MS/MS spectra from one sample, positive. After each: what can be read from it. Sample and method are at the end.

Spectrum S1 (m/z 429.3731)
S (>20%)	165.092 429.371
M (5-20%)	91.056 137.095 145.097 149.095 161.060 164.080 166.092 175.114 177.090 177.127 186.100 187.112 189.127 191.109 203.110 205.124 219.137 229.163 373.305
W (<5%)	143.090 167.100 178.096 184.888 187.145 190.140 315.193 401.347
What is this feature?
Ion formula C29H49O2+; adduct and structure open. A better scan would help confirm this. It comes off at 10.3 min.

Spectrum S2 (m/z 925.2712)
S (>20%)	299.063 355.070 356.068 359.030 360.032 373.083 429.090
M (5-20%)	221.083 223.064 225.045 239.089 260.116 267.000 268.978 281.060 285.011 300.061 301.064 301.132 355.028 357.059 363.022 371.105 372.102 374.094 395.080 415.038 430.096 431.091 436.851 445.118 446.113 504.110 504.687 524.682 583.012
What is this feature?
Reads as siloxane background ion. It comes off at 10.4 min.

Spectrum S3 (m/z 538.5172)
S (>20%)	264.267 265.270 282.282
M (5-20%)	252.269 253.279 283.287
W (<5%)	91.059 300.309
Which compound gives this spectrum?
A weak lead: Cer 34:1;O2, C34H67NO3, [M+H]+. A better scan would help confirm this. It comes off at 10.5 min.
Peak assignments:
264.267 = C18H34N+

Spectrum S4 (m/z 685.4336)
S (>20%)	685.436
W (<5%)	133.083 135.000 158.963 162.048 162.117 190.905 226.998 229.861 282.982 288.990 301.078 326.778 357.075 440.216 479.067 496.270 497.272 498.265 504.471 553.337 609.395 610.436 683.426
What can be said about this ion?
Ion formula probably C42H63NaO4P+. A better scan would help confirm this. It comes off at 10.7 min.

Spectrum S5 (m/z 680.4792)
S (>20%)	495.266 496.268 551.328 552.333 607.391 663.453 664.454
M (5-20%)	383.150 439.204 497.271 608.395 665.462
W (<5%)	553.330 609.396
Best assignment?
Likely Tris(2,4-di-tert-butylphenyl)phosphate, CC(C)(C)c1ccc(OP(=O)(Oc2ccc(C(C)(C)C)cc2C(C)(C)C)Oc2ccc(C(C)(C)C)cc2C(C)(C)C)c(C(C)(C)C)c1 (C42H63O4P, [M+NH4]+). It comes off at 10.8 min.
Chance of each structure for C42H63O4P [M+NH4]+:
Tris(2,4-di-tert-butylphenyl)phosphate, CC(C)(C)c1ccc(OP(=O)(Oc2ccc(C(C)(C)C)cc2C(C)(C)C)Oc2ccc(C(C)(C)C)cc2C(C)(C)C)c(C(C)(C)C)c1: 0.80
something else: 0.20
Peak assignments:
663.453 = C42H64O4P+ loss of NH3
607.391 = C38H56O4P+ loss of C4H11N
551.328 = C34H48O4P+ loss of C8H19N
495.266 = C30H40O4P+ loss of C12H27N

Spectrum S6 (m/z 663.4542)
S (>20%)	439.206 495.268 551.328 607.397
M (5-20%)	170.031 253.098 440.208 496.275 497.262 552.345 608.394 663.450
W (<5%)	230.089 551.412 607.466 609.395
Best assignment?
Ion formula probably C42H64O4P+. This ion alone may not settle the call. It comes off at 10.8 min.

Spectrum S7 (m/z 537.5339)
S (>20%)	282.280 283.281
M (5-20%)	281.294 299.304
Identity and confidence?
Ion formula C34H69N2O2+; adduct and structure open. A better scan would help confirm this. It comes off at 11.2 min.

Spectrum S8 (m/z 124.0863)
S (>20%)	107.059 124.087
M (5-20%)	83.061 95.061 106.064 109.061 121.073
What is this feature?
Likely formula C6H9N3 ([M+H]+, ion C6H10N3+). A better scan would help confirm this. It comes off at 12.1 min.
Chance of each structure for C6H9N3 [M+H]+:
2-amino-4,6-dimethylpyrimidine, Cc1cc(C)nc(N)n1: 0.35
1-(2-methylpyrazol-3-yl)ethenamine, C=C(N)c1ccnn1C: 0.03
something else: 0.62
Peak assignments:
124.087 = C6H10N3+ precursor
107.059 = C6H7N2+ loss of NH3
83.061 = C4H7N2+ loss of C2H3N

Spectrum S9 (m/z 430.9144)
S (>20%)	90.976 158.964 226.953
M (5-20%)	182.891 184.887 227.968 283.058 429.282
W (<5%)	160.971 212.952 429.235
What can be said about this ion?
Reads as salt cluster ion (C6H6O12Na7+). It comes off at 12.1 min.

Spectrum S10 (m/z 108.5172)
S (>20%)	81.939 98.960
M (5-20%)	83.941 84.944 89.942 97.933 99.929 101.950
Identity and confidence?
Reads as inorganic or metal-containing ion. It comes off at 12.2 min.

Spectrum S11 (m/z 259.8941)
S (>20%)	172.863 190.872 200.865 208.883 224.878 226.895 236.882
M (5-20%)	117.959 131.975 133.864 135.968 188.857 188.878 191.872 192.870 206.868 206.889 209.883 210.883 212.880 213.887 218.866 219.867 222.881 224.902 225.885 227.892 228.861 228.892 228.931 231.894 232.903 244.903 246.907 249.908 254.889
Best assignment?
Reads as inorganic or metal-containing ion. It comes off at 12.2 min.

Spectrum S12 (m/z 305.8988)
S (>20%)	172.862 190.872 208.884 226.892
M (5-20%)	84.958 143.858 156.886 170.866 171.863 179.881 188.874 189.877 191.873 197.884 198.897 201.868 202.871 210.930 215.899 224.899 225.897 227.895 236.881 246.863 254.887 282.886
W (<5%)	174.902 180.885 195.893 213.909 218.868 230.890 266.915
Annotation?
Reads as inorganic or metal-containing ion. It comes off at 12.3 min.

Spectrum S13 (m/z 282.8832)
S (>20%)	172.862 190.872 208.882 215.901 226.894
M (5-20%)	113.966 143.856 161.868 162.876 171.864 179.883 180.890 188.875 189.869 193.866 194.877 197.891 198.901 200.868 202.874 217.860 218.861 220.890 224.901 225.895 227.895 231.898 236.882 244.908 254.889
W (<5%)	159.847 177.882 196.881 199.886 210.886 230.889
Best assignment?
Reads as inorganic or metal-containing ion. It comes off at 12.5 min.

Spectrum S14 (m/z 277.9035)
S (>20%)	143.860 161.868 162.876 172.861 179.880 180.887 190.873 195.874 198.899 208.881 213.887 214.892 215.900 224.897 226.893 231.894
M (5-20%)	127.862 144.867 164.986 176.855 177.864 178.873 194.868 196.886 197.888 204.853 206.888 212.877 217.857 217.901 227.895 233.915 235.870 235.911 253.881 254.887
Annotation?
Reads as inorganic or metal-containing ion. It comes off at 12.5 min.

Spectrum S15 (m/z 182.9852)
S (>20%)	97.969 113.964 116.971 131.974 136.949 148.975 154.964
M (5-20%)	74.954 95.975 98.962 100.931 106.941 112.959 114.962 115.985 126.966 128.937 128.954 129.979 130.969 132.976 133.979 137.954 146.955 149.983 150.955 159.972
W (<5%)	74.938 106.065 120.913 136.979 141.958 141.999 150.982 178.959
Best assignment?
Reads as inorganic or metal-containing ion. It comes off at 12.5 min.

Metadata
Species: Mus musculus
Acquired on: impact
Method: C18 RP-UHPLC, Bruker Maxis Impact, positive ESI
Health: healthy
Material: caecum tissue
Extract: methanol-water (1:1)
Project: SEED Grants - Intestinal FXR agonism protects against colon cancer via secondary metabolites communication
